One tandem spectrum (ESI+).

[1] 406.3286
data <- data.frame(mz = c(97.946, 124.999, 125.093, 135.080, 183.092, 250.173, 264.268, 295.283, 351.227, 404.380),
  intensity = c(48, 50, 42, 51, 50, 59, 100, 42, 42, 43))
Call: Ion formula probably C25H44NO3+. A better scan would help confirm this. Some main peaks are unassigned, so the spectrum may be mixed. tR 9.1 min.

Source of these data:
Species named by the depositors: Homo sapiens
MS platform: maXis
Preparation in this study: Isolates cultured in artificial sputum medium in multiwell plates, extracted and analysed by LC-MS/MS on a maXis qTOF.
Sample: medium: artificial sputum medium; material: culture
Data set: CF Strains ASM Media
MassIVE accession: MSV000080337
